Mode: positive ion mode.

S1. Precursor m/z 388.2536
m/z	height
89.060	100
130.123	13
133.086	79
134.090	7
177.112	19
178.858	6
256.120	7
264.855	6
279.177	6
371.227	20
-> Likely Octaethylene glycol, OCCOCCOCCOCCOCCOCCOCCOCCO (C16H34O9, [M+NH4]+). Class: Organooxygen compounds. Estimated probability 0.88. RT = 2.3 min.
Peak formulas, by exact mass: 371.227 = C16H35O9+ (NH3 lost) | 177.112 = C8H17O4+ (*CCOCCOCCOCCO) | 133.086 = C6H13O3+ (*CCOCCOCCO) | 89.060 = C4H9O2+ (*CCOCCO)
Structure candidates for C16H34O9 [M+NH4]+, most likely first: Octaethylene glycol, OCCOCCOCCOCCOCCOCCOCCOCCO 0.88 | other 0.12

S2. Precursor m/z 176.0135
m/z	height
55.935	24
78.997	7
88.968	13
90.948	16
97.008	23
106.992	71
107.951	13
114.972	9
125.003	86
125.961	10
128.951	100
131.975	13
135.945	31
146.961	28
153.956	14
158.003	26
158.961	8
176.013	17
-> Reads as inorganic or metal-containing ion. A better scan would help confirm this. Estimated probability 0.78. RT = 2.4 min

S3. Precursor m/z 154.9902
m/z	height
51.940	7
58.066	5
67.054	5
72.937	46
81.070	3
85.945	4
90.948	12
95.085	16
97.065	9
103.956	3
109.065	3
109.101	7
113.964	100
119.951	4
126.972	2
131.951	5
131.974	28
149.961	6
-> Reads as inorganic or metal-containing ion. Estimated probability 0.80. RT = 2.4 min

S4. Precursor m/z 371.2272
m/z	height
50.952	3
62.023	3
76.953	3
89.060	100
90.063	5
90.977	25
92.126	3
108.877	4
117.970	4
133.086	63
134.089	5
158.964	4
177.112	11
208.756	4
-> Likely Octaethylene glycol, OCCOCCOCCOCCOCCOCCOCCOCCO (C16H34O9, [M+H]+). Class: Organooxygen compounds. A better scan would help confirm this. Estimated probability 0.75. RT = 2.4 min.
Peak formulas, by exact mass: 177.112 = C8H17O4+ (*CCOCCOCCOCCO) | 133.086 = C6H13O3+ (*CCOCCOCCO) | 89.060 = C4H9O2+ (*CCOCCO)
Structure candidates for C16H34O9 [M+H]+, most likely first: Octaethylene glycol, OCCOCCOCCOCCOCCOCCOCCOCCO 0.75 | other 0.25

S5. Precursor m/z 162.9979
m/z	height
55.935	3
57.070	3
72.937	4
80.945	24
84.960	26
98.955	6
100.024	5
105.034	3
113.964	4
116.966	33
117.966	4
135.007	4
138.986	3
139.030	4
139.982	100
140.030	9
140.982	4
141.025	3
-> Reads as inorganic or metal-containing ion. Estimated probability 0.80. RT = 2.4 min

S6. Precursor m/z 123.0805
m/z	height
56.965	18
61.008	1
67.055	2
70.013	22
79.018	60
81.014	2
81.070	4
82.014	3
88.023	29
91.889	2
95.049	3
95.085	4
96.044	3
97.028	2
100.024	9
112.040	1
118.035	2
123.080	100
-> Composition C8H11O+; not identified further. Possibly formed in the source. RT = 2.4 min

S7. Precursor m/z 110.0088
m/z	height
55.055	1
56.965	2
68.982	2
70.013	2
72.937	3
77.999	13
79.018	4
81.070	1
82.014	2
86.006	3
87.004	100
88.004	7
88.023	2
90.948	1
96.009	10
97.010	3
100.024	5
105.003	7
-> Probably not a sample metabolite as such: magnesium adduct ion, MgC3H4NO2+. Estimated probability 0.94. RT = 2.4 min

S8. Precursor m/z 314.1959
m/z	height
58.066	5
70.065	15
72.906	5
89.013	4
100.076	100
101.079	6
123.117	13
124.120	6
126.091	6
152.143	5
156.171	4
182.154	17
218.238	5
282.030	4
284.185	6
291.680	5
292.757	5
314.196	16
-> Ion C16H28NO5+, likely [M+H]+ of C16H27NO5; structure open. Estimated probability 0.79. RT = 2.4 min.
Peak formulas, by exact mass: 314.196 = C16H28NO5+ precursor | 284.185 = C15H26NO4+ (CH2O lost) | 182.154 = C11H20NO+ (C5H8O4 lost) | 152.143 = C10H18N+ (C6H10O5 lost) | 126.091 = C7H12NO+ (C9H16O4 lost) | 123.117 = C9H15+ (C7H13NO5 lost) | 100.076 = C5H10NO+ | 70.065 = C4H8N+ | 58.066 = C3H8N+
Structure candidates for C16H27NO5 [M+H]+, most likely first: CCCCC1(C(=O)OCC)CC(CN2CCOCC2)OC1=O 0.44 | 4-(2-cycloheptyloxypropanoylamino)oxane-4-carboxylic acid, CC(OC1CCCCCC1)C(=O)NC1(C(=O)O)CCOCC1 0.03 | other 0.53

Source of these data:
Source: Homo sapiens
Mass spectrometer: Q Exactive
Study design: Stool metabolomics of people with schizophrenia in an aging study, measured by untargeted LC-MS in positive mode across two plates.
Clinical group: schizophrenia
Method: positive mode, Q Exactive
Material: stool
Project: Schizophrenia and aging study
Repository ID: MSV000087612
